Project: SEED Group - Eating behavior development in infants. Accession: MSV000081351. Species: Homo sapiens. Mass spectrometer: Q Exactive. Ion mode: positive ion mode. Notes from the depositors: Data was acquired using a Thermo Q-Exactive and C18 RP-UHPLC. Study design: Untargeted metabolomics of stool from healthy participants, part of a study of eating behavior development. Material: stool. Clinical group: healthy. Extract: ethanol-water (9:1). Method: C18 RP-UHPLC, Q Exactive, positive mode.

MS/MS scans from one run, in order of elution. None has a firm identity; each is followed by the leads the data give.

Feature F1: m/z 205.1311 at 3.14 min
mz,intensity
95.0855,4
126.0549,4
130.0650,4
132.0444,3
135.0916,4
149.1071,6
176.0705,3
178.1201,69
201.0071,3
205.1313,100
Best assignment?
The ion is C10H18N2NaO+. A better scan would help confirm this. (p = 0.92).
Peak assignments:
- 95.0855 C7H11+
- 135.0916 C8H11N2+ loss of C2H7NaO
- 149.1071 C9H13N2+ loss of CH5NaO
- 178.1201 C9H17NNaO+ loss of HCN
- 205.1313 C10H18N2NaO+ precursor

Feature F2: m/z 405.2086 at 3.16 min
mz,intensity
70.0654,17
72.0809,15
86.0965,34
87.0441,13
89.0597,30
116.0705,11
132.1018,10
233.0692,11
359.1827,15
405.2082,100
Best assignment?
Low-mass fragments fit 116.0705 C5H10NO2+, 89.0597 C4H9O2+, 87.0441 C4H7O2+, 86.0965 C5H12N+, 72.0809 C4H10N+, 70.0654 C4H8N+.

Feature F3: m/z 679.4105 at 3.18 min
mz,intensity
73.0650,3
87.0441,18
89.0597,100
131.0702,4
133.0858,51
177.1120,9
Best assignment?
Likely HO-PEG15-OH, OCCOCCOCCOCCOCCOCCOCCOCCOCCOCCOCCOCCOCCOCCOCCO (C30H62O16, [M+H]+). Likely class: Organooxygen compounds. (p = 0.86).
Peak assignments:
- 87.0441 C4H7O2+
- 89.0597 C4H9O2+ from *CCOCCO
- 177.1120 C8H17O4+ from *CCOCCOCCOCCO
Ranked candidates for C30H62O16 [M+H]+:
- 0.86 HO-PEG15-OH, OCCOCCOCCOCCOCCOCCOCCOCCOCCOCCOCCOCCOCCOCCOCCO
- 0.14 other

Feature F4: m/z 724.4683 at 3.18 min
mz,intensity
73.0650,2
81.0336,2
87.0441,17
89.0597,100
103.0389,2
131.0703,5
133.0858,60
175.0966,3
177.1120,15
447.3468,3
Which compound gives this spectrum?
Tentative composition C32H70NO16+. (p = 0.59).
Peak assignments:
- 87.0441 C4H7O2+
- 89.0597 C4H9O2+
- 131.0703 C6H11O3+
- 177.1120 C8H17O4+
Ranked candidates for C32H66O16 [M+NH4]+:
- 0.11 OCCOCCOCCOCCOCCOCCOCCOCCCCOCCOCCOCCOCCOCCOCCOCCO (in silico)
- 0.04 CCOCCOCCOCCOCCOCCOCCOCCOCCOCCOCCOCCOCCOCCOCCOCCO
- 0.85 other

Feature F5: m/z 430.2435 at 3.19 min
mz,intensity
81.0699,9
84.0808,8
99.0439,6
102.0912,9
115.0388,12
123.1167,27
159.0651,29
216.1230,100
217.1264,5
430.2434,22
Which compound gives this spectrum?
Likely COC(=O)CCC(=O)OCCN1C(C)(C)CC(OC(=O)CCC(=O)OC)CC1(C)C (C21H35NO8, [M+H]+). Likely class: Carboxylic acids and derivatives. (p = 0.78).
Peak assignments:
- 81.0699 C6H9+
- 84.0808 C5H10N+ tetrahydropyridinium (piperidine type)
- 99.0439 C5H7O2+
- 102.0912 C5H12NO+
- 115.0388 C5H7O3+ from *C(=O)CCC(=O)OC
- 123.1167 C9H15+
- 159.0651 C7H11O4+ from *CCOC(=O)CCC(=O)OC
- 216.1230 C10H18NO4+
- 430.2434 C21H36NO8+ precursor
Ranked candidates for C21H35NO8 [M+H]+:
- 0.78 COC(=O)CCC(=O)OCCN1C(C)(C)CC(OC(=O)CCC(=O)OC)CC1(C)C
- 0.22 other

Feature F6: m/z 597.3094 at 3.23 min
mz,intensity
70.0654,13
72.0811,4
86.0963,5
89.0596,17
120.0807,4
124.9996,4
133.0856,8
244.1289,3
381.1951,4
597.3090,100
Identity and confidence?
Low-mass fragments fit 120.0807 C8H10N+, 89.0596 C4H9O2+, 86.0963 C5H12N+, 72.0811 C4H10N+, 70.0654 C4H8N+.

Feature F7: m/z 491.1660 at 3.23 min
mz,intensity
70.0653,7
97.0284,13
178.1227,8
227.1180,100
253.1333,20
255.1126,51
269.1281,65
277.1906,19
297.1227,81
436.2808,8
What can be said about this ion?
Tentative composition C23H27N2O10+. (p = 0.53).
Peak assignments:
- 70.0653 C4H8N+
- 97.0284 C5H5O2+
- 178.1227 C11H16NO+
- 227.1180 C14H15N2O+
- 253.1333 C16H17N2O+
- 255.1126 C15H15N2O2+
- 269.1281 C16H17N2O2+
- 297.1227 C17H17N2O3+

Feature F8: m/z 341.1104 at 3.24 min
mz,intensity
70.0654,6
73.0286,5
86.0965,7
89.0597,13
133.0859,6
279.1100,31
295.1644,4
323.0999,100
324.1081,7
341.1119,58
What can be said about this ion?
Ion C16H18N2NaO5+, likely [M+Na]+ of C16H18N2O5; structure open. Another ion of the same compound would help confirm this. (p = 0.87).
Peak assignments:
- 70.0654 C4H8N+
- 73.0286 C3H5O2+
- 86.0965 C5H12N+
- 89.0597 C4H9O2+
- 279.1100 C15H16N2NaO2+ loss of CH2O3
- 323.0999 C16H16N2NaO4+ loss of H2O
- 341.1119 C16H18N2NaO5+ precursor

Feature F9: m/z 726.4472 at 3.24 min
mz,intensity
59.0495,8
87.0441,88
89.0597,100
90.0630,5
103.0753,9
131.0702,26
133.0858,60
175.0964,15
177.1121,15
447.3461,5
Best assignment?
Ion C31H68NO17+, likely [M+NH4]+ of C31H64O17; structure open. (p = 0.71).
Peak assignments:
- 59.0495 C3H7O+
- 87.0441 C4H7O2+
- 89.0597 C4H9O2+
- 103.0753 C5H11O2+
- 131.0702 C6H11O3+
- 175.0964 C8H15O4+
- 177.1121 C8H17O4+

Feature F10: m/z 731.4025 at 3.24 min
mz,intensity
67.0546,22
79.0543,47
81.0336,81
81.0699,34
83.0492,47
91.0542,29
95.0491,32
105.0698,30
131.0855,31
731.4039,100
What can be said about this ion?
Tentative composition C31H64NaO17+. Another ion of the same compound would help confirm this. (p = 0.69).
Peak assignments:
- 67.0546 C5H7+
- 79.0543 C6H7+
- 81.0336 C5H5O+
- 81.0699 C6H9+
- 83.0492 C5H7O+
- 91.0542 C7H7+
- 95.0491 C6H7O+
- 105.0698 C8H9+
- 131.0855 C10H11+
- 731.4039 C31H64NaO17+ precursor

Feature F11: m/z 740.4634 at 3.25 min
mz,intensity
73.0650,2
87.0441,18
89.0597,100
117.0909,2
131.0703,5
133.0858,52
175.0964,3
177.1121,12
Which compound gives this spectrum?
Likely HO-PEG16-OH, OCCOCCOCCOCCOCCOCCOCCOCCOCCOCCOCCOCCOCCOCCOCCOCCO (C32H66O17, [M+NH4]+). (p = 0.84).
Peak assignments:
- 87.0441 C4H7O2+
- 89.0597 C4H9O2+ from *CCOCCO
- 131.0703 C6H11O3+
- 177.1121 C8H17O4+ from *CCOCCOCCOCCO
Ranked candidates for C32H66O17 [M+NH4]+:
- 0.84 HO-PEG16-OH, OCCOCCOCCOCCOCCOCCOCCOCCOCCOCCOCCOCCOCCOCCOCCOCCO
- 0.16 other

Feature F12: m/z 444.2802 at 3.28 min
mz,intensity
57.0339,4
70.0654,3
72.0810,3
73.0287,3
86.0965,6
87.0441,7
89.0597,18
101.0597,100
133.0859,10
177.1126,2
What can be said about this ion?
Ion C19H42NO10+, likely [M+NH4]+ of C19H38O10; structure open. (p = 0.78).
Peak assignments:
- 87.0441 C4H7O2+
- 89.0597 C4H9O2+
- 101.0597 C5H9O2+

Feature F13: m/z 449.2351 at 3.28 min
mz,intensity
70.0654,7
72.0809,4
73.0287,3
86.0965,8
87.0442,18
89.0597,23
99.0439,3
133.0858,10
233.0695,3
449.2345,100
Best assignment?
Low-mass fragments fit 89.0597 C4H9O2+, 87.0442 C4H7O2+, 86.0965 C5H12N+, 73.0287 C3H5O2+, 72.0809 C4H10N+, 70.0654 C4H8N+.

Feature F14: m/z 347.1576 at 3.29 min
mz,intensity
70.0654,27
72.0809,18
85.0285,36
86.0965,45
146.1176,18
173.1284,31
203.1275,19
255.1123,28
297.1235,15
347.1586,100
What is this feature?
Low-mass fragments fit 146.1176 C7H16NO2+, 86.0965 C5H12N+, 85.0285 C4H5O2+, 72.0809 C4H10N+, 70.0654 C4H8N+.

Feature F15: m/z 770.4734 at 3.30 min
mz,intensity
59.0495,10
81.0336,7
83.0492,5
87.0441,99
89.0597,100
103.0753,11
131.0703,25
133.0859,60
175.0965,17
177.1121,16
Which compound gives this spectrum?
Tentative composition C33H72NO18+. (p = 0.62).
Peak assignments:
- 59.0495 C3H7O+
- 81.0336 C5H5O+
- 83.0492 C5H7O+
- 87.0441 C4H7O2+
- 89.0597 C4H9O2+
- 103.0753 C5H11O2+
- 131.0703 C6H11O3+
- 175.0965 C8H15O4+
- 177.1121 C8H17O4+

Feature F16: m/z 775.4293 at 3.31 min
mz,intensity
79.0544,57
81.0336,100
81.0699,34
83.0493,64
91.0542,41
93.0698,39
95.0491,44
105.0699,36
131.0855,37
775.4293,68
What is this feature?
Low-mass fragments fit 131.0855 C10H11+, 105.0699 C8H9+, 93.0698 C7H9+, 91.0542 C7H7+, 83.0493 C5H7O+, 81.0699 C6H9+, 81.0336 C5H5O+, 79.0544 C6H7+.

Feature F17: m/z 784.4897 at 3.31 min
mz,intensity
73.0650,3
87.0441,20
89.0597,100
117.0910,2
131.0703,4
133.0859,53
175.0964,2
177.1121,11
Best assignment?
Likely HO-PEG17-OH, OCCOCCOCCOCCOCCOCCOCCOCCOCCOCCOCCOCCOCCOCCOCCOCCOCCO (C34H70O18, [M+NH4]+). Likely class: Organooxygen compounds. (p = 0.87).
Peak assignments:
- 87.0441 C4H7O2+
- 89.0597 C4H9O2+ from *CCOCCO
- 131.0703 C6H11O3+
- 177.1121 C8H17O4+ from *CCOCCOCCOCCO
Ranked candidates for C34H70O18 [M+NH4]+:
- 0.87 HO-PEG17-OH, OCCOCCOCCOCCOCCOCCOCCOCCOCCOCCOCCOCCOCCOCCOCCOCCOCCO
- 0.13 other

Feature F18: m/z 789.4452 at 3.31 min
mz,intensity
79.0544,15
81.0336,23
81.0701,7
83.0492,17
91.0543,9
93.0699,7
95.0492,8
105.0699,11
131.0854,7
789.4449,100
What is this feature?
Tentatively HO-PEG17-OH, OCCOCCOCCOCCOCCOCCOCCOCCOCCOCCOCCOCCOCCOCCOCCOCCOCCO (C34H70O18, [M+Na]+). Another ion of the same compound would help confirm this. (p = 0.68).
Peak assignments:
- 79.0544 C6H7+
- 81.0336 C5H5O+
- 81.0701 C6H9+
- 83.0492 C5H7O+
- 91.0543 C7H7+
- 93.0699 C7H9+
- 95.0492 C6H7O+
- 105.0699 C8H9+
- 131.0854 C10H11+
- 789.4449 C34H70NaO18+ precursor

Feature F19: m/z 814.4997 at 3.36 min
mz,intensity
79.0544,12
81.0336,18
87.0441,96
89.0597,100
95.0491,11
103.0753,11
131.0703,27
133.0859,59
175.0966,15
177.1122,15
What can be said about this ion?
Ion C35H76NO19+, likely [M+NH4]+ of C35H72O19; structure open. A better scan would help confirm this. (p = 0.84).
Peak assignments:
- 79.0544 C6H7+
- 81.0336 C5H5O+
- 87.0441 C4H7O2+
- 89.0597 C4H9O2+
- 95.0491 C6H7O+
- 103.0753 C5H11O2+
- 131.0703 C6H11O3+
- 175.0966 C8H15O4+
- 177.1122 C8H17O4+
Ranked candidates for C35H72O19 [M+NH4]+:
- 0.06 OCCOCCOCCOCCOCCOCCOCCOCCOCCOCCOCCOCCOCCOCCOCCOCCOCC(O)CO (in silico)
- 0.04 OCCOCCOCCOCCOCC(COCCOCCOCCO)(COCCOCCOCCOCCO)COCCOCCOCCOCCO
- 0.90 other

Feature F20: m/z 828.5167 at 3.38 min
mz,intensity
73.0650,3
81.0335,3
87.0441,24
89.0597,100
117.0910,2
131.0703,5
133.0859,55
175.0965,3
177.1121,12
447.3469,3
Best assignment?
Likely OCCOCCOCCOCCOCCOCCOCCOCCOCCOCCOCCOCCOCCOCCOCCOCCOCCOCCO (C36H74O19, [M+NH4]+). (p = 0.70).
Peak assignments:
- 87.0441 C4H7O2+
- 89.0597 C4H9O2+ from *CCOCCO
- 131.0703 C6H11O3+
- 177.1121 C8H17O4+ from *CCOCCOCCOCCO
Ranked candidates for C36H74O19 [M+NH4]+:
- 0.70 OCCOCCOCCOCCOCCOCCOCCOCCOCCOCCOCCOCCOCCOCCOCCOCCOCCOCCO
- 0.30 other

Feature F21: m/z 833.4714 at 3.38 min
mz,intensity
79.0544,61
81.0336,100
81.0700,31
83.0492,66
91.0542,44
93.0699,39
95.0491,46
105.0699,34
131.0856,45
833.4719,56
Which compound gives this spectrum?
Tentatively OCCOCCOCCOCCOCCOCCOCCOCCOCCOCCOCCOCCOCCOCCOCCOCCOCCOCCO (C36H74O19, [M+Na]+). Another ion of the same compound would help confirm this. (p = 0.64).
Peak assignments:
- 79.0544 C6H7+
- 81.0336 C5H5O+
- 81.0700 C6H9+
- 83.0492 C5H7O+
- 91.0542 C7H7+
- 93.0699 C7H9+
- 95.0491 C6H7O+
- 105.0699 C8H9+
- 131.0856 C10H11+
- 833.4719 C36H74NaO19+ precursor

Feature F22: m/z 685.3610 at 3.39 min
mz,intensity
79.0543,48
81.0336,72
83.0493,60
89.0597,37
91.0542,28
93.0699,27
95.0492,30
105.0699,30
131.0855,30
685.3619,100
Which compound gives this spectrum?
Low-mass fragments fit 131.0855 C10H11+, 105.0699 C8H9+, 93.0699 C7H9+, 91.0542 C7H7+, 89.0597 C4H9O2+, 83.0493 C5H7O+, 81.0336 C5H5O+, 79.0543 C6H7+.

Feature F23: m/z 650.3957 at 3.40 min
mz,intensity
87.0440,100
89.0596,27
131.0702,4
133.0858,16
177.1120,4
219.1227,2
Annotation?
Likely CC(=O)OCCOCCOCCOCCOCCOCCOCCOCCOCCOCCOCCOCCOCCO (C28H56O15, [M+NH4]+). Likely class: Carboxylic acids and derivatives. (p = 0.75).
Peak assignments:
- 87.0440 C4H7O2+
- 89.0596 C4H9O2+
- 131.0702 C6H11O3+
Ranked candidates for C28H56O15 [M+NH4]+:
- 0.75 CC(=O)OCCOCCOCCOCCOCCOCCOCCOCCOCCOCCOCCOCCOCCO
- 0.25 other

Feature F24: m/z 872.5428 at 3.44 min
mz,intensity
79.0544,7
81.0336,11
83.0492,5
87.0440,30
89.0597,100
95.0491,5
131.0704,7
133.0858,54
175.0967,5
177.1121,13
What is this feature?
Likely OCCOCCOCCOCCOCCOCCOCCOCCOCCOCCOCCOCCOCCOCCOCCOCCOCCOCCOCCO (C38H78O20, [M+NH4]+). (p = 0.70).
Peak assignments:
- 79.0544 C6H7+
- 81.0336 C5H5O+
- 83.0492 C5H7O+
- 87.0440 C4H7O2+
- 89.0597 C4H9O2+ from *CCOCCO
- 95.0491 C6H7O+
- 131.0704 C6H11O3+
- 175.0967 C8H15O4+
- 177.1121 C8H17O4+ from *CCOCCOCCOCCO
Ranked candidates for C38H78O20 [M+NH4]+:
- 0.70 OCCOCCOCCOCCOCCOCCOCCOCCOCCOCCOCCOCCOCCOCCOCCOCCOCCOCCOCCO
- 0.30 other

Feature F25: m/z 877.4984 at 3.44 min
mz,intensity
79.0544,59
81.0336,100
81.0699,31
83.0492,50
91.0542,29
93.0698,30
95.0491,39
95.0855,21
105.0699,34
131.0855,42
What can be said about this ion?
Tentative composition C40H77O20+. Another ion of the same compound would help confirm this. (p = 0.63).
Peak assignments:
- 79.0544 C6H7+
- 81.0336 C5H5O+
- 81.0699 C6H9+
- 83.0492 C5H7O+
- 91.0542 C7H7+
- 93.0698 C7H9+
- 95.0491 C6H7O+
- 95.0855 C7H11+
- 105.0699 C8H9+
- 131.0855 C10H11+

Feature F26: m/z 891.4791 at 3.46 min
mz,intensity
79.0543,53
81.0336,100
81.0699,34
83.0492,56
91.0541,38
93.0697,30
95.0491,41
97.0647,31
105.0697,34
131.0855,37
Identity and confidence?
Low-mass fragments fit 131.0855 C10H11+, 105.0697 C8H9+, 93.0697 C7H9+, 91.0541 C7H7+, 81.0699 C6H9+, 81.0336 C5H5O+, 79.0543 C6H7+.

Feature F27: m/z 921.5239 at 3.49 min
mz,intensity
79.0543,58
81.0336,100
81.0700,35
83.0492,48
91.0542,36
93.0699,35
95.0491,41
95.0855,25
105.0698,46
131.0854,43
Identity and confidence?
Tentatively OCCOCCOCCOCCOCCOCCOCCOCCOCCOCCOCCOCCOCCOCCOCCOCCOCCOCCOCCOCCO (C40H82O21, [M+Na]+). A better scan would help confirm this. (p = 0.60).
Peak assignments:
- 79.0543 C6H7+
- 81.0336 C5H5O+
- 81.0700 C6H9+
- 83.0492 C5H7O+
- 91.0542 C7H7+
- 93.0699 C7H9+
- 95.0491 C6H7O+
- 95.0855 C7H11+
- 105.0698 C8H9+
- 131.0854 C10H11+
Ranked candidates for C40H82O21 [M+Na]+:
- 0.60 OCCOCCOCCOCCOCCOCCOCCOCCOCCOCCOCCOCCOCCOCCOCCOCCOCCOCCOCCOCCO
- 0.40 other

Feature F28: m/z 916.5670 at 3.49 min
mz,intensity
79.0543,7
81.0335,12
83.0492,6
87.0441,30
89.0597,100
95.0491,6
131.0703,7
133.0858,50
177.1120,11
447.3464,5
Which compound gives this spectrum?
Likely OCCOCCOCCOCCOCCOCCOCCOCCOCCOCCOCCOCCOCCOCCOCCOCCOCCOCCOCCOCCO (C40H82O21, [M+NH4]+). Likely class: Organooxygen compounds. A better scan would help confirm this. (p = 0.72).
Peak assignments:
- 79.0543 C6H7+
- 81.0335 C5H5O+
- 83.0492 C5H7O+
- 87.0441 C4H7O2+
- 89.0597 C4H9O2+ from *CCOCCO
- 95.0491 C6H7O+
- 131.0703 C6H11O3+
- 177.1120 C8H17O4+ from *CCOCCOCCOCCO
- 447.3464 C28H47O4+
Ranked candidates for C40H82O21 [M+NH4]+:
- 0.72 OCCOCCOCCOCCOCCOCCOCCOCCOCCOCCOCCOCCOCCOCCOCCOCCOCCOCCOCCOCCO
- 0.28 other

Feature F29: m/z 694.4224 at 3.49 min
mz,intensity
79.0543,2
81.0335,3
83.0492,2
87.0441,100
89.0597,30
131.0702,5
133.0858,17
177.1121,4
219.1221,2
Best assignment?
Ion C30H64NO16+, likely [M+NH4]+ of C30H60O16; structure open. (p = 0.78).
Peak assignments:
- 87.0441 C4H7O2+
- 89.0597 C4H9O2+
- 131.0702 C6H11O3+
Ranked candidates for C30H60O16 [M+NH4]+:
- 0.18 CC(=O)OCCOCCOCCOCCOCCOCCOCCOCCOCCOCCOCCOCCOCCOCCO (in silico)
- 0.82 other

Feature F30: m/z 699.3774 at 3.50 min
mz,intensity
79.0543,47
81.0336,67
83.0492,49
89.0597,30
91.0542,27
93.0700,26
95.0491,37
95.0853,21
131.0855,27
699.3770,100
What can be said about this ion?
Low-mass fragments fit 131.0855 C10H11+, 95.0853 C7H11+, 93.0700 C7H9+, 91.0542 C7H7+, 89.0597 C4H9O2+, 81.0336 C5H5O+, 79.0543 C6H7+.

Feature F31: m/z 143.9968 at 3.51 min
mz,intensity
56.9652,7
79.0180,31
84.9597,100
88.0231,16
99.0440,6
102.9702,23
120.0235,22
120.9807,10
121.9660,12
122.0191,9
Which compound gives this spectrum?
Reads as inorganic or metal-containing ion. A better scan would help confirm this. (p = 0.78)

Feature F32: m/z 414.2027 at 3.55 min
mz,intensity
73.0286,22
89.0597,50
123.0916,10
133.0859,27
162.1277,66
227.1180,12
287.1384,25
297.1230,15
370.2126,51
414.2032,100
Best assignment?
Ion C22H28N3O5+, likely [M+H]+ of C22H27N3O5; structure open. A better scan would help confirm this. (p = 0.73).
Peak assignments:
- 73.0286 C3H5O2+
- 123.0916 C7H11N2+
- 162.1277 C11H16N+
- 227.1180 C14H15N2O+
- 287.1384 C16H19N2O3+
- 297.1230 C17H17N2O3+
- 370.2126 C21H28N3O3+ loss of CO2
- 414.2032 C22H28N3O5+ precursor
Ranked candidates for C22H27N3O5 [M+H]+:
- 0.10 COc1cc2c(=O)c(C(=O)O)cn(C3CC3)c2c(OC)c1N1CC2CCCNC2C1
- 0.90 other

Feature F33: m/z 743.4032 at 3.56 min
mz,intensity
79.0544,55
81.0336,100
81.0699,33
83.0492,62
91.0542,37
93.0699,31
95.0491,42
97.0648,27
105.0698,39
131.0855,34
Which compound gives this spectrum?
Ion C32H64NaO17+, likely [M+Na]+ of C32H64O17; structure open. Another ion of the same compound would help confirm this. (p = 0.80).
Peak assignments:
- 79.0544 C6H7+
- 81.0336 C5H5O+
- 81.0699 C6H9+
- 83.0492 C5H7O+
- 91.0542 C7H7+
- 93.0699 C7H9+
- 95.0491 C6H7O+
- 97.0648 C6H9O+
- 105.0698 C8H9+
- 131.0855 C10H11+

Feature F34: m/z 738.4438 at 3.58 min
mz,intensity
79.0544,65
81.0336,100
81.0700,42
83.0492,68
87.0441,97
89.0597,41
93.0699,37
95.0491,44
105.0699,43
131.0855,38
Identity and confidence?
Ion C32H68NO17+, likely [M+NH4]+ of C32H64O17; structure open. A better scan would help confirm this. (p = 0.87).
Peak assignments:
- 79.0544 C6H7+
- 81.0336 C5H5O+
- 81.0700 C6H9+
- 83.0492 C5H7O+
- 87.0441 C4H7O2+
- 89.0597 C4H9O2+
- 93.0699 C7H9+
- 95.0491 C6H7O+
- 105.0699 C8H9+
- 131.0855 C10H11+
Ranked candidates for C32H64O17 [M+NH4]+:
- 0.36 CC(=O)OCCOCCOCCOCCOCCOCCOCCOCCOCCOCCOCCOCCOCCOCCOCCO
- 0.64 other
